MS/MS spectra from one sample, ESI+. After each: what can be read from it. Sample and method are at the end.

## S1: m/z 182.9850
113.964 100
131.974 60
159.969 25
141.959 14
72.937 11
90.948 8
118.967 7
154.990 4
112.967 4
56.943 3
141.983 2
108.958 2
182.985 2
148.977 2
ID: Likely inorganic or metal-containing ion. Estimated probability 0.80. Retention time: 395 s.

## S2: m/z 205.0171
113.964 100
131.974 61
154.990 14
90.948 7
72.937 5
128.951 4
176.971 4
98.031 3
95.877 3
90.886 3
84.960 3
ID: Likely inorganic or metal-containing ion. Estimated probability 0.80. Retention time: 371 s.

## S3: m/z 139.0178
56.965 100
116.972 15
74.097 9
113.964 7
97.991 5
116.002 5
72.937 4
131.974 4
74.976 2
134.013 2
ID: Likely inorganic or metal-containing ion. Estimated probability 0.80. Retention time: 389 s.

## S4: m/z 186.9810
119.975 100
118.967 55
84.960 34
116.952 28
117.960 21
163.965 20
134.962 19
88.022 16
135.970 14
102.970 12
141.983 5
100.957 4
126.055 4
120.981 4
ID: Likely inorganic or metal-containing ion. Estimated probability 0.80. Retention time: 387 s.

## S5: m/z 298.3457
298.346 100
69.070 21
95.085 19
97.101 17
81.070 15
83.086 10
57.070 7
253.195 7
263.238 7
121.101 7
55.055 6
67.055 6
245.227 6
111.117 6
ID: Tentative composition C20H44N+. Retention time: 383 s.

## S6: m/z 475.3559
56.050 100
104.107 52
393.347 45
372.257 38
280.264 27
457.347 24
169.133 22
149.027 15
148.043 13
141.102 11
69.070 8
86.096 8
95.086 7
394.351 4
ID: Tentative composition C25H51N2O4S+. Estimated probability 0.55. Retention time: 400 s.
Peak assignments: 56.050 C3H6N+ | 69.070 C5H9+ | 86.096 C5H12N+ | 95.086 C7H11+ | 104.107 C5H14NO+ | 141.102 C7H13N2O+ | 148.043 C5H10NO2S+ | 149.027 C5H9O3S+ | 169.133 C9H17N2O+ | 280.264 C18H34NO+ | 372.257 C20H38NO3S+ | 393.347 C24H45N2O2+ (CH6O2S lost) | 457.347 C25H49N2O3S+ (H2O lost)

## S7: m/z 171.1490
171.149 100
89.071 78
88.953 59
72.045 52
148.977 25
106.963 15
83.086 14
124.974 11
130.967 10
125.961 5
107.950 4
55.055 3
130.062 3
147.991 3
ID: Ion C9H19N2O+, likely [M+H]+ of C9H18N2O; structure open. Estimated probability 0.87. Retention time: 393 s.
Peak assignments: 72.045 C3H6NO+ (C6H13N lost) | 83.086 C6H11+ (C3H8N2O lost) | 89.071 C3H9N2O+ (C6H10 lost) | 171.149 C9H19N2O+ (precursor)
Possible structures for C9H18N2O [M+H]+ (probability): 0.31 3-Cyclohexyl-1,1-dimethylurea, CN(C)C(=O)NC1CCCCC1 | 0.04 1-Cyclohexyl-3-ethylurea, CCNC(=O)NC1CCCCC1 | 0.65 not listed

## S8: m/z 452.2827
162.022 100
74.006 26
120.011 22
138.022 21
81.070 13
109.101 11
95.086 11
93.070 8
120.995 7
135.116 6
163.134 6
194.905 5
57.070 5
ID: Tentatively CC(=O)NC(CS(=O)CC=C(C)CCC=C(C)CCC=C(C)CCC=C(C)C)C(=O)O (C25H41NO4S, [M+H]+). Estimated probability 0.50. Retention time: 397 s.
Peak assignments: 57.070 C4H9+ | 74.006 C2H4NS+ | 81.070 C6H9+ | 93.070 C7H9+ | 95.086 C7H11+ | 109.101 C8H13+ | 120.011 C3H6NO2S+ | 120.995 C3H5O3S+ | 138.022 C3H8NO3S+ | 162.022 C5H8NO3S+ | 163.134 C8H19O3+
Possible structures for C25H41NO4S [M+H]+ (probability): 0.50 CC(=O)NC(CS(=O)CC=C(C)CCC=C(C)CCC=C(C)CCC=C(C)C)C(=O)O | 0.50 not listed

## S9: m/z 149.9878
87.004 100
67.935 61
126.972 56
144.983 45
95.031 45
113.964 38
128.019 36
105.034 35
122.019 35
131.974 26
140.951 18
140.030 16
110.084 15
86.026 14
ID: Likely inorganic or metal-containing ion. A better scan would help confirm this. Estimated probability 0.78. Retention time: 393 s.

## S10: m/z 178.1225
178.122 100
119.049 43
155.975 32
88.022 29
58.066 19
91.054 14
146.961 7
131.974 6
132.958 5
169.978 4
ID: The ion is C11H16NO+. Retention time: 371 s.

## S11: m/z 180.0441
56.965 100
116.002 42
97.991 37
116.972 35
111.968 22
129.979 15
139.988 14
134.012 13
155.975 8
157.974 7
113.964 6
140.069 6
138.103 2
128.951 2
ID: Likely calcium adduct ion: CaC6H10N3O+. Estimated probability 0.52. Retention time: 383 s.

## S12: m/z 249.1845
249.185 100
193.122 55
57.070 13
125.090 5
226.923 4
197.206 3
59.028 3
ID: Tentatively 3',5'-Bis(tert-butyl)-4'-hydroxyacetophenone, CC(=O)c1cc(C(C)(C)C)c(O)c(C(C)(C)C)c1 (C16H24O2, [M+H]+). Estimated probability 0.58. Retention time: 374 s.
Peak assignments: 57.070 C4H9+ | 193.122 C12H17O2+ (C4H8 lost) | 249.185 C16H25O2+ (precursor)
Possible structures for C16H24O2 [M+H]+ (probability): 0.58 3',5'-Bis(tert-butyl)-4'-hydroxyacetophenone, CC(=O)c1cc(C(C)(C)C)c(O)c(C(C)(C)C)c1 | 0.42 not listed

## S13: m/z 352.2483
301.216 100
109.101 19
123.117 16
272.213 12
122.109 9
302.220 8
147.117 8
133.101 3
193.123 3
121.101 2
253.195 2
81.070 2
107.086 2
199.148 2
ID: Tentative composition C20H34NO4+. Retention time: 370 s.

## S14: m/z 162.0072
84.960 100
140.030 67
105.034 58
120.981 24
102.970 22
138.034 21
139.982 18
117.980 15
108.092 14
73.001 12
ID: Likely inorganic or metal-containing ion. Estimated probability 0.80. Retention time: 390 s.

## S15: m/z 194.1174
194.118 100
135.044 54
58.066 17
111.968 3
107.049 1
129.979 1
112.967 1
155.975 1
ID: Tentatively (4-carboxyphenyl)methyl-trimethylazanium, C[N+](C)(C)Cc1ccc(C(=O)O)cc1 (C11H16NO2, [M]+). Estimated probability 0.58. Retention time: 377 s.
Peak assignments: 58.066 C3H8N+ | 135.044 C8H7O2+ (C3H9N lost) | 194.118 C11H16NO2+ (precursor)
Possible structures for C11H16NO2 [M]+ (probability): 0.58 (4-carboxyphenyl)methyl-trimethylazanium, C[N+](C)(C)Cc1ccc(C(=O)O)cc1 | 0.06 (3-carboxyphenyl)methyl-trimethylazanium, C[N+](C)(C)Cc1cccc(C(=O)O)c1 | 0.36 not listed

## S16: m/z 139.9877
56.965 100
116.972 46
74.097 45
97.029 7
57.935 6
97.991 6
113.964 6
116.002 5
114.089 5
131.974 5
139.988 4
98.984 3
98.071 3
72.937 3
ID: Likely inorganic or metal-containing ion. Estimated probability 0.80. Retention time: 379 s.

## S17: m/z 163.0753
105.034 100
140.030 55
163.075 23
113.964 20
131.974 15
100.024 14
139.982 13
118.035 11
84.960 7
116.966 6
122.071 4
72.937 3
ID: The ion is C10H11O2+. Retention time: 385 s.

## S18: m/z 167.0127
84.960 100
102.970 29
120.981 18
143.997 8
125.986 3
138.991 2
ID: Likely inorganic or metal-containing ion. Estimated probability 0.80. Retention time: 378 s.

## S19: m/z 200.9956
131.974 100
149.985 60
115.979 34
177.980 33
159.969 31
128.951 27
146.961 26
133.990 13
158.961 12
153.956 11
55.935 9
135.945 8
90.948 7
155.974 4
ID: Likely inorganic or metal-containing ion. Estimated probability 0.80. Retention time: 391 s.

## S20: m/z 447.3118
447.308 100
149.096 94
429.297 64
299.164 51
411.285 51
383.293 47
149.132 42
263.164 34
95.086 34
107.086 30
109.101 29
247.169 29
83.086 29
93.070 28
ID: Tentative composition C27H43O5+. Estimated probability 0.74. Retention time: 397 s.
Peak assignments: 83.086 C6H11+ | 93.070 C7H9+ | 95.086 C7H11+ | 107.086 C8H11+ | 109.101 C8H13+ | 149.096 C10H13O+ | 149.132 C11H17+ | 247.169 C16H23O2+ | 263.164 C16H23O3+ | 447.308 C27H43O5+ (precursor)

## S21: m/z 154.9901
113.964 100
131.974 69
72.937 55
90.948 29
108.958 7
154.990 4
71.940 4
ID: Likely inorganic or metal-containing ion. Estimated probability 0.80. Retention time: 399 s.

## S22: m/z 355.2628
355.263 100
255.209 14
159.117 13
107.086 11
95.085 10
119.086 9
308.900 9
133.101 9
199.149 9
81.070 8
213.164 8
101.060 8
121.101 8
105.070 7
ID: Ion C24H35O2+, likely [M+H-2H2O]+ of C24H38O4; structure open. Class: Steroids and steroid derivatives. Estimated probability 0.76. Retention time: 375 s.
Peak assignments: 81.070 C6H9+ | 95.085 C7H11+ | 101.060 C5H9O2+ | 105.070 C8H9+ | 107.086 C8H11+ | 119.086 C9H11+ | 121.101 C9H13+ | 133.101 C10H13+ | 159.117 C12H15+ | 199.149 C15H19+ | 213.164 C16H21+ | 355.263 C24H35O2+ (precursor)
Possible structures for C24H38O4 [M+H-2H2O]+ (probability): 0.06 CC(CCC(=O)O)C1CCC2C3C(O)CC4CCC=CC4(C)C3CC(O)C12C | 0.06 Apocholic acid, CC(CCC(=O)O)C1CCC2=C3CCC4CC(O)CCC4(C)C3CC(O)C21C | 0.88 not listed

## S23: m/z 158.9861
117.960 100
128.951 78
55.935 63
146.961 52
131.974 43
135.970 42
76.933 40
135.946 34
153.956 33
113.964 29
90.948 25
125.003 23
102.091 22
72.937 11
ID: Likely inorganic or metal-containing ion. Estimated probability 0.80. Retention time: 392 s.

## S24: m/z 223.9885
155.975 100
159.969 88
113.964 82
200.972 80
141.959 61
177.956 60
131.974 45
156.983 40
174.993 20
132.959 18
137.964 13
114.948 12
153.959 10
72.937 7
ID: Likely inorganic or metal-containing ion. Estimated probability 0.80. Retention time: 394 s.

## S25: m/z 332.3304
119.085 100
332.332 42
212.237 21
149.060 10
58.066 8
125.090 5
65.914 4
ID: [M]+ of C23H42N; probably dodecyl-[(4-ethylphenyl)methyl]-dimethylazanium, CCCCCCCCCCCC[N+](C)(C)Cc1ccc(CC)cc1 or a near isomer. Class: Benzene and substituted derivatives. Estimated probability 0.72. Retention time: 382 s.
Peak assignments: 58.066 C3H8N+ | 119.085 C9H11+ | 212.237 C14H30N+ | 332.332 C23H42N+ (precursor)
Possible structures for C23H42N [M]+ (probability): 0.72 dodecyl-[(4-ethylphenyl)methyl]-dimethylazanium, CCCCCCCCCCCC[N+](C)(C)Cc1ccc(CC)cc1 | 0.28 not listed

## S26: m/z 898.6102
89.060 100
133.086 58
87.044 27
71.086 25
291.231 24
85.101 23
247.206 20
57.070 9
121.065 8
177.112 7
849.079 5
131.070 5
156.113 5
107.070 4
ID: Tentatively CCCCCCCCCc1ccc(OCCOCCOCCOCCOCCOCCOCCOCCOCCOCCOCCOCCOCCOCCOCCO)cc1 or a related isomer (C45H84O16, [M+NH4]+). Estimated probability 0.52. Retention time: 398 s.
Peak assignments: 57.070 C4H9+ | 71.086 C5H11+ | 85.101 C6H13+ | 87.044 C4H7O2+ | 89.060 C4H9O2+ | 107.070 C4H11O3+ | 121.065 C8H9O+ | 131.070 C6H11O3+ | 133.086 C6H13O3+ | 177.112 C8H17O4+ | 247.206 C17H27O+ | 291.231 C19H31O2+
Possible structures for C45H84O16 [M+NH4]+ (probability): 0.38 CCCCCCCCCc1ccc(OCCOCCOCCOCCOCCOCCOCCOCCOCCOCCOCCOCCOCCOCCOCCO)cc1 | 0.06 CCCCCCCCCc1ccccc1OCCOCCOCCOCCOCCOCCOCCOCCOCCOCCOCCOCCOCCOCCOCCO | 0.04 CCC(C)CCC(CC)c1ccc(OCCOCCOCCOCCOCCOCCOCCOCCOCCOCCOCCOCCOCCOCCOCCO)cc1 | 0.04 CCCCCCC(C)(C)c1ccc(OCCOCCOCCOCCOCCOCCOCCOCCOCCOCCOCCOCCOCCOCCOCCO)cc1 | 0.03 CCCCCC(C)(CC)c1ccc(OCCOCCOCCOCCOCCOCCOCCOCCOCCOCCOCCOCCOCCOCCOCCO)cc1 | 0.45 not listed

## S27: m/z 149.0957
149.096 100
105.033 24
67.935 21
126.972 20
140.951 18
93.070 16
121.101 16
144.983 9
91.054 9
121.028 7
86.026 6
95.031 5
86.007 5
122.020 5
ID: The ion is C10H13O+. A better scan would help confirm this. Retention time: 399 s.

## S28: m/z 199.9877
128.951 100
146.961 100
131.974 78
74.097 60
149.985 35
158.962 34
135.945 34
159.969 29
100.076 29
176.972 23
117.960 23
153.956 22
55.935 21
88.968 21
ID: Likely inorganic or metal-containing ion. Estimated probability 0.80. Retention time: 392 s.

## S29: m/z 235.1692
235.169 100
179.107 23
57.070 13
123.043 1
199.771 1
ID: Likely 3,5-Ditert-butyl-4-hydroxybenzaldehyde, CC(C)(C)c1cc(C=O)cc(C(C)(C)C)c1O (C15H22O2, [M+H]+). Estimated probability 0.79. Retention time: 372 s.
Peak assignments: 57.070 C4H9+ from *C(C)(C)C | 179.107 C11H15O2+ from *c1cc(C=O)cc(C(C)(C)C)c1O | 235.169 C15H23O2+ (precursor)
Possible structures for C15H22O2 [M+H]+ (probability): 0.79 3,5-Ditert-butyl-4-hydroxybenzaldehyde, CC(C)(C)c1cc(C=O)cc(C(C)(C)C)c1O | 0.06 3,5-Di-tert-butylsalicylaldehyde, CC(C)(C)c1cc(C=O)c(O)c(C(C)(C)C)c1 | 0.15 not listed

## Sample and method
Organism or sample type: Rattus norvegicus
Acquired on: maXis
Method: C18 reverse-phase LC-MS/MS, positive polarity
Material: feces
Dataset: MJ2.1 Metaboloties - C18-LC-MS/MS - Positive polarity
